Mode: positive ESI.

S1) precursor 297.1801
x=67.0547 y=351
x=69.0703 y=339
x=70.0654 y=582 (C4H8N+)
x=71.0494 y=452 (C4H7O+)
x=71.0858 y=417 (C5H11+)
x=72.0812 y=280
x=81.0701 y=866 (C6H9+)
x=84.0810 y=1154 (C5H10N+)
x=86.0964 y=478 (C5H12N+)
x=95.0604 y=327
x=95.0854 y=611 (C7H11+)
x=99.0804 y=266
x=109.1014 y=247
x=110.0601 y=310
x=110.0715 y=314
x=114.0663 y=320
x=116.0707 y=354
x=121.0397 y=973 (C6H5N2O+)
x=130.0861 y=269
x=137.1070 y=474 (C8H13N2+)
x=139.0502 y=9999 (C6H7N2O2+)
x=140.0540 y=582
x=140.0707 y=231
x=141.1274 y=334
x=279.1259 y=558
x=279.1576 y=311
x=280.1552 y=270
x=297.1784 y=5478 (precursor)
Assignment: Best ion formula, uncertain: C15H25N2O4+. The call may need more than this one scan. Confidence 0.66. RT = 139 s

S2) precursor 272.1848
x=67.0546 y=2292 (C5H7+)
x=69.0703 y=2869 (C5H9+)
x=70.0654 y=4906 (C4H8N+)
x=72.0811 y=4221 (C4H10N+)
x=81.0700 y=3792 (C6H9+)
x=84.0809 y=9999 (C5H10N+)
x=86.0964 y=5954 (C5H12N+)
x=93.0699 y=3069 (C7H9+)
x=95.0856 y=2960 (C7H11+)
x=97.0648 y=2714 (C6H9O+)
x=105.0697 y=3378 (C8H9+)
x=107.0491 y=2575 (C7H7O+)
x=107.0857 y=2728 (C8H11+)
x=109.1012 y=2433 (C8H13+)
x=110.0712 y=2107
x=118.0860 y=3030 (C5H12NO2+)
x=119.0857 y=2397 (C9H11+)
x=121.0646 y=3301 (C8H9O+)
x=121.1011 y=2187
x=129.1024 y=2857
x=131.0854 y=2515 (C10H11+)
x=133.1012 y=2498
x=145.1012 y=2651
x=154.0863 y=2303 (C8H12NO2+)
x=209.0814 y=4570
x=231.0539 y=2985
x=244.0968 y=3105
x=256.1904 y=2653
Assignment: Best ion formula, uncertain: C14H26NO4+. This scan alone may not settle the call. Confidence 0.88. RT = 136 s

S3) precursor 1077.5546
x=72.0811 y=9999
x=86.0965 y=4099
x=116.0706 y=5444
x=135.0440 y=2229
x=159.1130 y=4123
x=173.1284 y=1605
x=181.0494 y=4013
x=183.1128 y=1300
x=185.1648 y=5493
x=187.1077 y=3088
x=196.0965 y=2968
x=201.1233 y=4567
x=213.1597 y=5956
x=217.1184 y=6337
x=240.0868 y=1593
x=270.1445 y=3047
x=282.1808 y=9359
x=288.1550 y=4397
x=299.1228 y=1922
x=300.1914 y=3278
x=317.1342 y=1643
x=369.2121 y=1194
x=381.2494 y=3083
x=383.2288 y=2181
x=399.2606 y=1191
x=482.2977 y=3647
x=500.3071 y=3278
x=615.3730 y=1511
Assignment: Low-mass fragments fit 116.0706 C5H10NO2+, 86.0965 C5H12N+, 72.0811 C4H10N+. Commonly read as 86.0965 (leucine or isoleucine immonium), though other structures fit. Formula: undetermined. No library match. RT = 138 s

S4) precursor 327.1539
x=69.0701 y=411 (C5H9+)
x=70.0654 y=690 (C4H8N+)
x=81.0701 y=376
x=84.0809 y=926 (C5H10N+)
x=86.0965 y=796 (C5H12N+)
x=110.0715 y=447
x=164.0705 y=1117 (C9H10NO2+)
x=165.0744 y=1125
x=178.1226 y=2439 (C11H16NO+)
x=182.0814 y=605 (C9H12NO3+)
x=183.0847 y=666
x=194.1174 y=595 (C11H16NO2+)
x=222.1126 y=5493 (C12H16NO3+)
x=223.1161 y=691
x=224.1283 y=3781 (C12H18NO3+)
x=225.1321 y=498
x=249.1234 y=2470 (C13H17N2O3+ loss of C2H6O3)
x=250.1071 y=9999 (C13H16NO4+ loss of C2H7NO2)
x=251.1105 y=1566
x=264.1228 y=2776 (C14H18NO4+ loss of CH5NO2)
x=265.1267 y=515
x=267.1336 y=4040 (C13H19N2O4+ loss of C2H4O2)
x=268.1375 y=732
x=274.1071 y=4087 (C15H16NO4+ loss of 2 H2O + NH3)
x=275.1104 y=754
x=291.1331 y=604 (C15H19N2O4+ loss of 2 H2O)
x=292.1174 y=8632 (C15H18NO5+ loss of H2O + NH3)
x=293.1211 y=1571
Assignment: Best ion formula, uncertain: C15H23N2O6+. Confidence 0.52. RT = 140 s

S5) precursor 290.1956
x=60.0448 y=2937 (C2H6NO+)
x=69.0701 y=2727 (C5H9+)
x=70.0655 y=4650 (C4H8N+)
x=72.0810 y=3708 (C4H10N+)
x=81.0701 y=4523 (C6H9+)
x=84.0809 y=9804 (C5H10N+)
x=86.0966 y=7338 (C5H12N+)
x=91.0543 y=2773 (C7H7+)
x=93.0700 y=3867 (C7H9+)
x=95.0855 y=4216 (C7H11+)
x=107.0490 y=2666 (C7H7O+)
x=107.0855 y=3156 (C8H11+)
x=116.0705 y=3388 (C5H10NO2+)
x=119.0857 y=4079 (C9H11+)
x=121.1012 y=3974
x=131.0857 y=4157 (C10H11+)
x=133.1009 y=3569
x=140.0702 y=4016 (C7H10NO2+)
x=145.1011 y=3503
x=147.1171 y=4094 (C11H15+)
x=150.0914 y=9169 (C9H12NO+)
x=159.1168 y=3027 (C12H15+)
x=216.1601 y=3012 (C11H22NO3+ loss of C3H6O2)
x=219.1127 y=5141
x=227.1264 y=3195 (C12H19O4+ loss of C2H9NO)
x=230.1747 y=9999 (C12H24NO3+ loss of C2H4O2)
x=271.0894 y=6020
x=290.1940 y=7211 (precursor)
Assignment: Best ion formula, uncertain: C14H28NO5+. This ion alone may not settle the call. Confidence 0.71. RT = 134 s

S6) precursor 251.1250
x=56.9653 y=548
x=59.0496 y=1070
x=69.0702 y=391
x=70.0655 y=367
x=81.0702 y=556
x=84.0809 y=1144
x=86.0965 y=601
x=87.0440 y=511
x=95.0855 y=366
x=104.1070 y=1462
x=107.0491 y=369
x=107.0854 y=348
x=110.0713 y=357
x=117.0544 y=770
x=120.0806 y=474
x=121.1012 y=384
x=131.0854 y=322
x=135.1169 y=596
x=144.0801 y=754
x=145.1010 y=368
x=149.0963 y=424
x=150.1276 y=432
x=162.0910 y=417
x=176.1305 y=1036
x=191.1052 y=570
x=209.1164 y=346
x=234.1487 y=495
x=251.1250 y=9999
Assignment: Neutral losses: C2H4O2 to 191.1052. Low-mass fragments fit 144.0801 C10H10N+, 135.1169 C10H15+, 120.0806 C8H10N+, 117.0544 C5H9O3+, 107.0854 C8H11+, 104.1070 C5H14NO+, 95.0855 C7H11+, 87.0440 C4H7O2+, 86.0965 C5H12N+, 84.0809 C5H10N+, 81.0702 C6H9+, 70.0655 C4H8N+, 69.0702 C5H9+, 59.0496 C3H7O+. Commonly read as 120.0806 (phenylalanine immonium), 104.1070 (choline), 86.0965 (leucine or isoleucine immonium), though other structures fit. Formula: undetermined. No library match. RT = 131 s

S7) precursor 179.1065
x=58.0656 y=370
x=91.0542 y=2029 (C7H7+ loss of C4H8O2)
x=105.0698 y=450 (C8H9+ loss of C3H6O2)
x=117.0698 y=536 (C9H9+ loss of C2H6O2)
x=119.0491 y=905 (C8H7O+ loss of C3H8O)
x=119.0855 y=9999 (C9H11+ loss of C2H4O2)
x=120.0888 y=1070
x=133.1011 y=2778
x=134.1044 y=329
x=137.0960 y=1153 (C9H13O+ loss of C2H2O)
x=161.0960 y=1260 (C11H13O+ loss of H2O)
x=162.0997 y=202
x=179.1066 y=1864 (precursor)
Assignment: Ion C11H15O2+, likely [M+H]+ of C11H14O2; structure open. Confidence 0.78. RT = 137 s

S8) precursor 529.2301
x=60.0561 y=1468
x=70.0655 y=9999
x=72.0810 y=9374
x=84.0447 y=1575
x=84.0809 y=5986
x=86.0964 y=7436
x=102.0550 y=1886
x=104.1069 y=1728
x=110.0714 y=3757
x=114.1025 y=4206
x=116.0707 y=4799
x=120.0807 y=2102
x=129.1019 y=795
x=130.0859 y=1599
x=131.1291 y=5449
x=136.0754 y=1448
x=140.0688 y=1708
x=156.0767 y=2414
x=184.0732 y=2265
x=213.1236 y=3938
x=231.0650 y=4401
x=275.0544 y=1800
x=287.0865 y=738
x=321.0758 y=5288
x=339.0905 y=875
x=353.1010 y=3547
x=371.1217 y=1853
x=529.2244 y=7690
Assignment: Low-mass fragments fit 131.1291 C5H15N4+, 120.0807 C8H10N+, 116.0707 C5H10NO2+, 104.1069 C5H14NO+, 102.0550 C4H8NO2+, 86.0964 C5H12N+, 84.0809 C5H10N+, 84.0447 C4H6NO+, 72.0810 C4H10N+, 70.0655 C4H8N+. Commonly read as 120.0807 (phenylalanine immonium), 104.1069 (choline), 84.0809 (lysine or pipecolate immonium), though other structures fit. Formula: undetermined. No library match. RT = 138 s

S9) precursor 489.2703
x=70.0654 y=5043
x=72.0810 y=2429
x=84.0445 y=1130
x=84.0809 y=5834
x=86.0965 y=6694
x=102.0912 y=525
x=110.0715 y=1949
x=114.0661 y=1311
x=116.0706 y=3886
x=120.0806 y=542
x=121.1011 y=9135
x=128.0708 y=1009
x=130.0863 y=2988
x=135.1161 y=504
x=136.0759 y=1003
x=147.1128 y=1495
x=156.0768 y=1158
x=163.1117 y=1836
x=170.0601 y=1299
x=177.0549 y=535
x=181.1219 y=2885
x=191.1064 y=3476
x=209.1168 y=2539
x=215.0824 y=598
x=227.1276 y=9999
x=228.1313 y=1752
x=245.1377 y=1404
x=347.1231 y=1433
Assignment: Low-mass fragments fit 135.1161 C10H15+, 120.0806 C8H10N+, 116.0706 C5H10NO2+, 86.0965 C5H12N+, 84.0809 C5H10N+, 84.0445 C4H6NO+, 72.0810 C4H10N+, 70.0654 C4H8N+. Commonly read as 86.0965 (leucine or isoleucine immonium), 84.0809 (lysine or pipecolate immonium), 70.0654 (proline immonium), though other structures fit. Formula: undetermined. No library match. RT = 134 s

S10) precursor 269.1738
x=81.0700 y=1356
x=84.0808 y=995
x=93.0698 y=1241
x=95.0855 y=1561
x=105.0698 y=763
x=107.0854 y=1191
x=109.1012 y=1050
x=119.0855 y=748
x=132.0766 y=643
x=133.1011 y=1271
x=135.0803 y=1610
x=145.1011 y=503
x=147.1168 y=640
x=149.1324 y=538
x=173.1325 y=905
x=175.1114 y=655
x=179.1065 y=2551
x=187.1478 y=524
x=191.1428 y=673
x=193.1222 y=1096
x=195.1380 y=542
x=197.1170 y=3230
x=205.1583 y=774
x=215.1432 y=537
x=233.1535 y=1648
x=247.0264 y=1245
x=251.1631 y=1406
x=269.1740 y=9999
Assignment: Neutral losses: H2O to 251.1631, 2 H2O to 233.1535, 3 H2O to 215.1432, CH2O2 + H2O to 205.1583. Low-mass fragments fit 149.1324 C11H17+, 147.1168 C11H15+, 119.0855 C9H11+, 109.1012 C8H13+, 107.0854 C8H11+, 105.0698 C8H9+, 95.0855 C7H11+, 93.0698 C7H9+, 84.0808 C5H10N+, 81.0700 C6H9+. Commonly read as 84.0808 (lysine or pipecolate immonium), though other structures fit. Formula: undetermined. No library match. RT = 135 s

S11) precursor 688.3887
x=70.0653 y=1481 (C4H8N+)
x=72.0811 y=3252 (C4H10N+)
x=84.0446 y=508 (C4H6NO+)
x=84.0809 y=690 (C5H10N+)
x=86.0965 y=9999 (C5H12N+)
x=87.0998 y=289
x=101.0708 y=518 (C4H9N2O+)
x=116.0703 y=743 (C5H10NO2+)
x=131.1179 y=2981 (C6H15N2O+)
x=132.1019 y=248
x=159.1127 y=459 (C7H15N2O2+)
x=163.0600 y=760 (C6H11O5+)
x=199.0714 y=677
x=204.0632 y=2842 (C7H6N7O+)
x=208.0963 y=596 (C11H14NO3+)
x=213.1234 y=265
x=225.1237 y=1340 (C11H17N2O3+)
x=228.0629 y=1382
x=241.0825 y=455
x=242.1501 y=2893 (C11H20N3O3+)
x=242.1731 y=251
x=258.1074 y=652 (C10H16N3O5+)
x=298.1390 y=778
x=316.1502 y=253
x=327.1287 y=482
x=345.1422 y=1742
x=371.1949 y=837
x=539.2816 y=290
Assignment: Ion C30H54N7O11+, likely [M+H]+ of C30H53N7O11; structure open. This scan alone may not settle the call. Confidence 0.70. RT = 139 s

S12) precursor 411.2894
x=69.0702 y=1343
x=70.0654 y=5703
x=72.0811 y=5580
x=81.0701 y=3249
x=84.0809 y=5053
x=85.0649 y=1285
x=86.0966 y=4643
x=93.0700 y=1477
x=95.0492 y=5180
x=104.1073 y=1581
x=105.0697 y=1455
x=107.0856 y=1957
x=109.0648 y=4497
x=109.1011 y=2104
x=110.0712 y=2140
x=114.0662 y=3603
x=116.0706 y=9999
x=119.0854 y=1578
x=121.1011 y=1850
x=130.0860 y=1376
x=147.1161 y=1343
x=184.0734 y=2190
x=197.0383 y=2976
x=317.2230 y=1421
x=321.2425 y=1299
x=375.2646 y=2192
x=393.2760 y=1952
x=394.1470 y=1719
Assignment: Low-mass fragments fit 119.0854 C9H11+, 116.0706 C5H10NO2+, 109.1011 C8H13+, 107.0856 C8H11+, 105.0697 C8H9+, 104.1073 C5H14NO+, 93.0700 C7H9+, 86.0966 C5H12N+, 84.0809 C5H10N+, 81.0701 C6H9+, 72.0811 C4H10N+, 70.0654 C4H8N+, 69.0702 C5H9+. Commonly read as 104.1073 (choline), 84.0809 (lysine or pipecolate immonium), 70.0654 (proline immonium), though other structures fit. Formula: undetermined. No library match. RT = 135 s

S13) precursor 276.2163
x=55.0548 y=573 (C4H7+)
x=67.0545 y=932 (C5H7+)
x=69.0703 y=598 (C5H9+)
x=70.0655 y=801 (C4H8N+)
x=71.0494 y=594 (C4H7O+)
x=72.0811 y=689 (C4H10N+)
x=81.0700 y=2158 (C6H9+)
x=84.0809 y=1626 (C5H10N+)
x=86.0965 y=627 (C5H12N+)
x=95.0854 y=837 (C7H11+)
x=100.0757 y=825 (C5H10NO+)
x=101.0596 y=1544 (C5H9O2+)
x=118.0862 y=820 (C5H12NO2+)
x=123.1167 y=594 (C9H15+)
x=130.0863 y=751 (C6H12NO2+)
x=135.1168 y=615 (C10H15+)
x=141.1273 y=1066 (C9H17O+)
x=158.1538 y=567 (C9H20NO+)
x=174.1124 y=1560 (C8H16NO3+)
x=195.1380 y=651 (C12H19O2+ loss of C2H11NO2)
x=212.1655 y=544 (C12H22NO2+ loss of C2H8O2)
x=223.1332 y=808
x=240.1591 y=1975
x=240.1955 y=933 (C14H26NO2+ loss of 2 H2O)
x=258.1699 y=1271
x=258.2062 y=5556 (C14H28NO3+ loss of H2O)
x=259.2089 y=1188
x=276.2165 y=9999 (precursor)
Assignment: Best ion formula, uncertain: C14H30NO4+. Confidence 0.80. RT = 134 s

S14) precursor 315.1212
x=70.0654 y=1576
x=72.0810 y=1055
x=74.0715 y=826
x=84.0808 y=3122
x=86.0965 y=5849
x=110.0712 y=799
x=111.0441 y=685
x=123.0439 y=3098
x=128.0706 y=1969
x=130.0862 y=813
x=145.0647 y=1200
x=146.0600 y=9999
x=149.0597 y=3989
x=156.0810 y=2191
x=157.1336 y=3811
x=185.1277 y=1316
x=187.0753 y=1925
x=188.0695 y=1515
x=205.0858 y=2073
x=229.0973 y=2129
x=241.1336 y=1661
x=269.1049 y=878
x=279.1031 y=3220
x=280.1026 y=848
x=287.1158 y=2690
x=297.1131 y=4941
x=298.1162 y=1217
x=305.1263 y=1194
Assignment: Likely calcium adduct ion: CaC12H23N2O5+. Confidence 0.58. RT = 132 s

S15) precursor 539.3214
x=70.0655 y=4157 (C4H8N+)
x=72.0811 y=2369 (C4H10N+)
x=84.0445 y=1804 (C4H6NO+)
x=84.0809 y=3852 (C5H10N+)
x=86.0966 y=3071 (C5H12N+)
x=98.0963 y=1570 (C6H12N+)
x=110.0711 y=2815 (C5H8N3+)
x=112.1122 y=4367 (C7H14N+)
x=116.0707 y=3374 (C5H10NO2+)
x=120.0807 y=2178 (C8H10N+)
x=129.1385 y=5712 (C7H17N2+)
x=130.0860 y=1155 (C6H12NO2+)
x=136.0756 y=1323 (C8H10NO+)
x=147.0441 y=3906 (C9H7O2+)
x=155.1184 y=1404 (C8H15N2O+)
x=156.0766 y=1550 (C6H10N3O2+)
x=175.0364 y=1914 (C8H5N3O2+•)
x=191.0703 y=6152 (C11H11O3+)
x=204.1021 y=1594 (C12H14NO2+)
x=213.1245 y=1100 (C10H17N2O3+)
x=247.1436 y=1237 (C14H19N2O2+)
x=248.1274 y=2968 (C14H18NO3+)
x=251.1245 y=7890
x=252.1284 y=1244
x=311.1822 y=9999 (C15H25N3O4+•)
x=312.1856 y=1896
x=319.2013 y=1876 (C18H27N2O3+)
x=539.3232 y=6777 (precursor)
Assignment: Ion C30H43N4O5+, likely [M+H]+ of C30H42N4O5; structure open. This scan alone may not settle the call. Confidence 0.76. RT = 130 s

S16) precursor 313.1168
x=70.0654 y=254
x=84.0809 y=407 (C5H10N+)
x=86.0965 y=256
x=114.0662 y=223
x=118.0651 y=218
x=123.0439 y=586 (C7H7O2+)
x=126.0549 y=9999 (C6H8NO2+)
x=127.0584 y=679
x=128.0705 y=240
x=130.0651 y=674 (C9H8N+)
x=136.0393 y=622 (C7H6NO2+)
x=138.0549 y=1114 (C7H8NO2+)
x=144.0806 y=467 (C10H10N+)
x=146.0600 y=2196 (C9H8NO+)
x=166.0496 y=297
x=170.0600 y=717 (C11H8NO+)
x=182.0448 y=354
x=184.0604 y=3408 (C8H10NO4+)
x=185.0638 y=357
x=188.0705 y=3584 (C11H10NO2+)
x=189.0741 y=507
x=196.0605 y=205
x=243.0655 y=340
x=267.1134 y=295
x=295.0956 y=674
x=313.1178 y=8105 (precursor)
Assignment: Tentatively Calipyridone C, Cc1cc(O)cc(=O)n1C(Cc1c[nH]c2ccccc12)C(=O)O (C17H16N2O4, [M+H]+). Confidence 0.51. RT = 135 s.
Chance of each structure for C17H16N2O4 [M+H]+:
- 51% Calipyridone C, Cc1cc(O)cc(=O)n1C(Cc1c[nH]c2ccccc12)C(=O)O
- 3% 2-(2,6-dihydroxyanilino)-3-(1H-indol-3-yl)propanoic acid, O=C(O)C(Cc1c[nH]c2ccccc12)Nc1c(O)cccc1O
- 46% not listed

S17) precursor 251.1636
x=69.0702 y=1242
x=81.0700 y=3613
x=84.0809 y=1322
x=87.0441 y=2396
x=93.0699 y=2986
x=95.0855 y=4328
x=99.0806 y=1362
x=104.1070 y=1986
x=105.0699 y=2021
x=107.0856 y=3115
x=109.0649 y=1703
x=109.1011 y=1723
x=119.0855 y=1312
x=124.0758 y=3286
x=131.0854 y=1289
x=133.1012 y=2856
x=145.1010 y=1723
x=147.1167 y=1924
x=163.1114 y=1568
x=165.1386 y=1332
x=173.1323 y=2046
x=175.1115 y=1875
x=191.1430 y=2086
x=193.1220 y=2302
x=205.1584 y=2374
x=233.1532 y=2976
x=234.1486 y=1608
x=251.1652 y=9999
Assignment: Neutral losses: H2O to 233.1532, CH2O2 to 205.1584, C2H4O2 to 191.1430. Low-mass fragments fit 173.1323 C13H17+, 147.1167 C11H15+, 131.0854 C10H11+, 119.0855 C9H11+, 109.1011 C8H13+, 107.0856 C8H11+, 105.0699 C8H9+, 104.1070 C5H14NO+, 95.0855 C7H11+, 93.0699 C7H9+, 87.0441 C4H7O2+, 84.0809 C5H10N+, 81.0700 C6H9+, 69.0702 C5H9+. Commonly read as 104.1070 (choline), 84.0809 (lysine or pipecolate immonium), though other structures fit. Formula: undetermined. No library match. RT = 138 s

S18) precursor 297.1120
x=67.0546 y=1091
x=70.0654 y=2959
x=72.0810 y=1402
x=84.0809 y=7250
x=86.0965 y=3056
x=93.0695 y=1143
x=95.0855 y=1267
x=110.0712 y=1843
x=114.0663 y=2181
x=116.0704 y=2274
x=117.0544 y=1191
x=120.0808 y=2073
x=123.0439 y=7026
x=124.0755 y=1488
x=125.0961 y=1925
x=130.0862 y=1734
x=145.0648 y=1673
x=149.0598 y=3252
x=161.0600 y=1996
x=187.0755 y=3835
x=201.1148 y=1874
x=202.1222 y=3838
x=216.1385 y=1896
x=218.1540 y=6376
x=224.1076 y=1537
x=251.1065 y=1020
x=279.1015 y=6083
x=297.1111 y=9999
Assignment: Neutral losses: H2O to 279.1015, CH2O2 to 251.1065. Low-mass fragments fit 120.0808 C8H10N+, 117.0544 C5H9O3+, 116.0704 C5H10NO2+, 95.0855 C7H11+, 93.0695 C7H9+, 86.0965 C5H12N+, 84.0809 C5H10N+, 72.0810 C4H10N+, 70.0654 C4H8N+, 67.0546 C5H7+. Commonly read as 120.0808 (phenylalanine immonium), 86.0965 (leucine or isoleucine immonium), 84.0809 (lysine or pipecolate immonium), though other structures fit. Formula: undetermined. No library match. RT = 132 s

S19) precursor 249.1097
x=67.0546 y=376 (C5H7+)
x=79.0545 y=329 (C6H7+)
x=81.0700 y=545 (C6H9+)
x=83.0492 y=288 (C5H7O+)
x=84.0809 y=631
x=93.0699 y=519 (C7H9+)
x=95.0855 y=535 (C7H11+)
x=97.0649 y=301 (C6H9O+)
x=107.0854 y=436 (C8H11+)
x=119.0855 y=316 (C9H11+)
x=133.1012 y=791
x=135.1167 y=6435 (C10H15+)
x=136.1202 y=929
x=146.0598 y=671
x=149.1326 y=633
x=159.0917 y=480
x=159.1171 y=409
x=167.1433 y=332
x=177.1275 y=823
x=185.0708 y=288
x=188.0705 y=2171
x=189.0737 y=396
x=195.1378 y=1775
x=196.1407 y=343
x=213.1480 y=1094
x=230.1283 y=565
x=231.1374 y=347
x=249.1093 y=9999 (precursor)
Assignment: Ion C12H18NaO4+, likely [M+Na]+ of C12H18O4; structure open. Confidence 0.77. RT = 136 s

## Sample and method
Organism or sample type: Mus musculus
Acquired on: Q Exactive
Preparation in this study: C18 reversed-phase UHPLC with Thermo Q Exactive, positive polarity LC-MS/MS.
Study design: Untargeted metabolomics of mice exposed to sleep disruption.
Strain: C57BL/6N
Method: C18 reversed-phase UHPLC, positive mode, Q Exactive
Treatment: sleep disruption (group not specified)
Study: ONR MouseStudy
